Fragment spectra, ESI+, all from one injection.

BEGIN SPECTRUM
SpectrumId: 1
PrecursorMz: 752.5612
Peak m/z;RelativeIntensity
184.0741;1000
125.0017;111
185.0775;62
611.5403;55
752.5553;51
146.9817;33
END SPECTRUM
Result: The ion is C43H79NO7P+. Class: Glycerophospholipids. This scan alone may not settle the call. Confidence 0.93. Eluted at 523 s.
Peaks:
  752.5553 = C43H79NO7P+ (precursor)
  611.5403 = C41H71O3+ (loss of C2H8NO4P)
  184.0741 = C5H15NO4P+

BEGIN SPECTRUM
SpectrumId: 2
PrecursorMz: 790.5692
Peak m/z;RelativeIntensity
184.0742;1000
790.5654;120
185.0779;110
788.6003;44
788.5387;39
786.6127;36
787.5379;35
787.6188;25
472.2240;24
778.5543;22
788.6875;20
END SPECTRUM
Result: Ion formula probably C44H82NNaO7P+. Another ion of the same compound would help confirm this. Confidence 0.85. Eluted at 525 s.

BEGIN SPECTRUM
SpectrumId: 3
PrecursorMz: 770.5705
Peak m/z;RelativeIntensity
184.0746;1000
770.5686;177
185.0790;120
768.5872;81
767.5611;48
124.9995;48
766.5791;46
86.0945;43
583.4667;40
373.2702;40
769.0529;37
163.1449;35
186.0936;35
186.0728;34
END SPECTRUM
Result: The ion is C43H81NO8P+. Eluted at 537 s.

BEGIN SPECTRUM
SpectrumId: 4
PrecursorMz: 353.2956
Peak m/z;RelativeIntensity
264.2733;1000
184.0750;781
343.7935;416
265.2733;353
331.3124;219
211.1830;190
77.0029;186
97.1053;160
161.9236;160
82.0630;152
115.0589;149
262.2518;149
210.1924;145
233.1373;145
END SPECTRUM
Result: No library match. No confident formula. Eluted at 537 s.

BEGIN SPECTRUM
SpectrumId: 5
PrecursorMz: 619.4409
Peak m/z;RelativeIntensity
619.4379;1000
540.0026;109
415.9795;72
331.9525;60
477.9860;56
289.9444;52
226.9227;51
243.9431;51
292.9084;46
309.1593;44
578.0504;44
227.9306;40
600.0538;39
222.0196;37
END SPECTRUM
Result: Ion formula probably C31H64NaO10+. Another ion of the same compound would help confirm this. Eluted at 539 s.

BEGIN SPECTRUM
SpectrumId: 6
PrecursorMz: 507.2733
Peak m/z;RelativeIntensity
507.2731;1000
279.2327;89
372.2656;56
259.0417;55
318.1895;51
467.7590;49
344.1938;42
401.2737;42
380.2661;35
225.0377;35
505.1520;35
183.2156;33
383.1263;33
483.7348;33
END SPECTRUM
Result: Ion formula probably C29H40NaO6+. Another ion of the same compound would help confirm this. Eluted at 540 s.

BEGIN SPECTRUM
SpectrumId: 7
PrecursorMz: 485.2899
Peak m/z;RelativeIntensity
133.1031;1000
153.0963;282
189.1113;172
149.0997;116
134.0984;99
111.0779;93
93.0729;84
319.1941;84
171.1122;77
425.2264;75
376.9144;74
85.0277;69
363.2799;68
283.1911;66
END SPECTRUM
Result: Ion formula probably C29H41O6+. This scan alone may not settle the call. Some main peaks are unassigned, so the spectrum may be mixed. Eluted at 542 s.

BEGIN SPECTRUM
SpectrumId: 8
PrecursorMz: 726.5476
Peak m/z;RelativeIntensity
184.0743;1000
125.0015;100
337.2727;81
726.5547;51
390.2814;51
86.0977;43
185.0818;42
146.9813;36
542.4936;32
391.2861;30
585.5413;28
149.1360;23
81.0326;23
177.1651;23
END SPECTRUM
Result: Tentatively the lipid PE O-36:4 (C41H76NO7P, [M+H]+). Confidence 0.66. Eluted at 544 s.
Peaks:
  337.2727 = C21H37O3+
  185.0818 = C9H13O4+
  184.0743 = C5H15NO4P+

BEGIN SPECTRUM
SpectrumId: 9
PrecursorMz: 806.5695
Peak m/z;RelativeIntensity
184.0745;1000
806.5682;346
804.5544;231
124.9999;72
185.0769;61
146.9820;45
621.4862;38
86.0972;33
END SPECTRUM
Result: The ion is C46H81NO8P+. This scan alone may not settle the call. Eluted at 549 s.

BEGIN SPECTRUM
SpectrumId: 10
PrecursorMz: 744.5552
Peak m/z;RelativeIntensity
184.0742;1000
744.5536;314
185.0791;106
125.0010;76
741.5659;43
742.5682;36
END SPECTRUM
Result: The ion is C41H79NO8P+. Class: Glycerophospholipids. This scan alone may not settle the call. Confidence 0.98. Eluted at 565 s.
Peaks:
  744.5536 = C41H79NO8P+ (precursor)
  184.0742 = C5H15NO4P+

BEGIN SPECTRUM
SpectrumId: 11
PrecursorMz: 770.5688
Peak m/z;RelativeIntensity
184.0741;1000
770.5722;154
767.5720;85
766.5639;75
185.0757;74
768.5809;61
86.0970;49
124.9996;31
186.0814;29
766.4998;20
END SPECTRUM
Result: Ion formula probably C43H81NO8P+. This spectrum alone may not be enough to confirm it. Confidence 0.58. Eluted at 575 s.
Peaks:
  770.5722 = C43H81NO8P+ (precursor)
  184.0741 = C5H15NO4P+
  86.0970 = C5H12N+

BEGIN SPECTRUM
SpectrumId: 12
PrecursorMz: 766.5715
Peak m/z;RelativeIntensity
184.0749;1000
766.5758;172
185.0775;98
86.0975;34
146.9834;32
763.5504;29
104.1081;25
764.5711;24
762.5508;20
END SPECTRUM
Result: Ion formula probably C44H81NO7P+. Class: Glycerophospholipids. Confidence 0.78. Eluted at 577 s.
Peaks:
  766.5758 = C44H81NO7P+ (precursor)
  184.0749 = C12H10NO+

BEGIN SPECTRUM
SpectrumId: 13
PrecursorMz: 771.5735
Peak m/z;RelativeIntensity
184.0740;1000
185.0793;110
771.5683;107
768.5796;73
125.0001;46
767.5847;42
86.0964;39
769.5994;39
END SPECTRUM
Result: Ion formula probably C43H81NO8P+. Eluted at 584 s.

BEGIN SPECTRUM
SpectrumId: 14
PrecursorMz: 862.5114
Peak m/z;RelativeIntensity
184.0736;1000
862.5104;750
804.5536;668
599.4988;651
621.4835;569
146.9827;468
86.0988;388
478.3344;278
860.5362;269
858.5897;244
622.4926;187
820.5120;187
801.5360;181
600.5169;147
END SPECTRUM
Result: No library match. No confident formula. Eluted at 584 s.

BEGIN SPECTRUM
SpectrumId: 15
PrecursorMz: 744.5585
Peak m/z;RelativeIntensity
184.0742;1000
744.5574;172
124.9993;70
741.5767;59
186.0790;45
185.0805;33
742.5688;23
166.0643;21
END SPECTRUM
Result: Ion C41H79NO8P+, likely [M+H]+ of C41H78NO8P; structure open. Class: Glycerophospholipids. This scan alone may not settle the call. Confidence 0.80. Eluted at 590 s.
Peaks:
  744.5574 = C41H79NO8P+ (precursor)
  184.0742 = C5H15NO4P+
  124.9993 = C2H6O4P+

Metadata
Mass spectrometer: maXis 4G
Study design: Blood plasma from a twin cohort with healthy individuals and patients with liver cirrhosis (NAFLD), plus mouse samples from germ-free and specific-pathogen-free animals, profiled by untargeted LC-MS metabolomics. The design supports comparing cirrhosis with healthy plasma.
Run type: blank
Data set: Nobel twin study blood plasma
Tags: blood, serum, twins, NAFLD, Cirrhosis
